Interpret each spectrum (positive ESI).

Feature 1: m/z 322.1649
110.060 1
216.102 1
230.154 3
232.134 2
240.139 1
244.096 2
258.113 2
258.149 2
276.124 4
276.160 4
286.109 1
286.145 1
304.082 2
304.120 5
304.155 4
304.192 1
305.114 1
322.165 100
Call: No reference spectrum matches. Formula: undetermined. Low-mass fragments fit 110.060 C6H8NO+. Elutes at 3.3 min.

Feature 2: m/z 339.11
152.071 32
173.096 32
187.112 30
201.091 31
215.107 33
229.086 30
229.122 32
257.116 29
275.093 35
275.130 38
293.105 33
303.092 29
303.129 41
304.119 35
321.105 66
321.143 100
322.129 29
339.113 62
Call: Likely calcium adduct ion: CaC14H20N4O2Na+. Elutes at 3.3 min.

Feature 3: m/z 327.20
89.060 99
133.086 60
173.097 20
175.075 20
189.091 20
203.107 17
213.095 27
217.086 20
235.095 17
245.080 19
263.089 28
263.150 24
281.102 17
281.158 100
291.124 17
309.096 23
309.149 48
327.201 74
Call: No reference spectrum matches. Formula: undetermined. Low-mass fragments fit 89.060 C4H9O2+. Commonly read as 89.060 (polyethylene glycol unit), though other structures fit. Elutes at 3.3 min.

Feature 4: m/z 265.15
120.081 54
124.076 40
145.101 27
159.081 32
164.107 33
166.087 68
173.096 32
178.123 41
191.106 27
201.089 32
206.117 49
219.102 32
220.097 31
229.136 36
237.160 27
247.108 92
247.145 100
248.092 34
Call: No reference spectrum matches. Formula: undetermined. Low-mass fragments fit 120.081 C8H10N+. Commonly read as 120.081 (phenylalanine immonium), though other structures fit. Elutes at 3.3 min.

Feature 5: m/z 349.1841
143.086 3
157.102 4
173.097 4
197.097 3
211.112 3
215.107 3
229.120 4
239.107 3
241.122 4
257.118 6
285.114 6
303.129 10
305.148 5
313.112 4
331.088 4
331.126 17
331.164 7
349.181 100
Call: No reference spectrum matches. Formula: undetermined. Low-mass fragments fit 143.086 C11H11+. Elutes at 3.3 min.

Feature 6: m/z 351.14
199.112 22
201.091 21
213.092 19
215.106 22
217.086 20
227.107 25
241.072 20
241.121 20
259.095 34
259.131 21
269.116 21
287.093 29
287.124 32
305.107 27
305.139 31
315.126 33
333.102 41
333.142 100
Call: Likely calcium adduct ion: CaC18H28O2Cl+. Elutes at 3.3 min.

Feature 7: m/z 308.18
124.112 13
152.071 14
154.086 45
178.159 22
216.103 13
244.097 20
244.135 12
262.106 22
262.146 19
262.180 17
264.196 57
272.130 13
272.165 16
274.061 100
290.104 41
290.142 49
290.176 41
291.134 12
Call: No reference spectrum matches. Formula: undetermined. Low-mass fragments fit 124.112 C8H14N+. Elutes at 3.3 min.

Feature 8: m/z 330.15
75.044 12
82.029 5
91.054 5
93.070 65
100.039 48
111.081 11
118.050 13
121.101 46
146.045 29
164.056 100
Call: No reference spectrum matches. Formula: undetermined. Low-mass fragments fit 146.045 C5H8NO4+, 118.050 C4H8NO3+, 111.081 C7H11O+, 100.039 C4H6NO2+, 93.070 C7H9+, 75.044 C3H7O2+. Elutes at 3.4 min.

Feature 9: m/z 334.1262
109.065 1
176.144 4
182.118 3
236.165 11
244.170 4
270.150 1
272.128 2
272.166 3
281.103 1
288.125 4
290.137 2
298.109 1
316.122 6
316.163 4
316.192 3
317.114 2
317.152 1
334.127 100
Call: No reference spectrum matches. Formula: undetermined. Low-mass fragments fit 109.065 C7H9O+. Elutes at 3.4 min.

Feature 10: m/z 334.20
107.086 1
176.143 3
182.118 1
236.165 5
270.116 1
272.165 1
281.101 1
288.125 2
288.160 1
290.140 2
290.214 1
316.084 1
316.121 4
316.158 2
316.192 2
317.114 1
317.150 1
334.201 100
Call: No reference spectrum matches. Formula: undetermined. Low-mass fragments fit 107.086 C8H11+. Elutes at 3.4 min.

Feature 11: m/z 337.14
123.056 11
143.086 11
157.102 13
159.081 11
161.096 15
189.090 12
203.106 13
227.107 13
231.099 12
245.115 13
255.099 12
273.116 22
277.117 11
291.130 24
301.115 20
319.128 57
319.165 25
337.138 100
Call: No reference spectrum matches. Formula: undetermined. Low-mass fragments fit 143.086 C11H11+, 123.056 C6H7N2O+. Elutes at 3.4 min.

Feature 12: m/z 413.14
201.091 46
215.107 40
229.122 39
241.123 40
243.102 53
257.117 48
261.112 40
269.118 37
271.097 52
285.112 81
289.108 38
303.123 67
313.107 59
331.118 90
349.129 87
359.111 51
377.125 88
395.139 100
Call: Likely calcium adduct ion: CaC14H31NO8S+. Elutes at 3.4 min.

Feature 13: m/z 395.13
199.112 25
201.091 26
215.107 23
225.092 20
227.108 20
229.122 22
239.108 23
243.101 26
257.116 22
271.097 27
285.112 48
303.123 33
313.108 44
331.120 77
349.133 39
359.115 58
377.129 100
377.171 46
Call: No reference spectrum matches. Formula: undetermined. Elutes at 3.4 min.

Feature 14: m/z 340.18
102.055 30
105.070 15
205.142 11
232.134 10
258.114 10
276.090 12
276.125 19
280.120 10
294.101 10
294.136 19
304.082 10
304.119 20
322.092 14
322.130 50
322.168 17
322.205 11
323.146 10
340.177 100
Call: Likely calcium adduct ion: CaC16H30NO4+. Elutes at 3.4 min.

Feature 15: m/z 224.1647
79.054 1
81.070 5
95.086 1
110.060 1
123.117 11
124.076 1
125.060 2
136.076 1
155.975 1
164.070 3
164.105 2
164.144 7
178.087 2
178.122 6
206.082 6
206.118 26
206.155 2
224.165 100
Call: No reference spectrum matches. Formula: undetermined. Low-mass fragments fit 164.144 C11H18N+, 136.076 C8H10NO+, 125.060 C7H9O2+, 123.117 C9H15+, 95.086 C7H11+, 81.070 C6H9+. Elutes at 3.4 min.

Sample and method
Source given for the study: environmental samples
Instrument: Q Exactive
Sample metadata: material: seawater dissolved organic matter; latitude and longitude as deposited: 34.85 N, 121.51 W; extract: PPL solid-phase extraction, methanol elution; method: C18 reverse phase, positive ESI, Q Exactive
Study: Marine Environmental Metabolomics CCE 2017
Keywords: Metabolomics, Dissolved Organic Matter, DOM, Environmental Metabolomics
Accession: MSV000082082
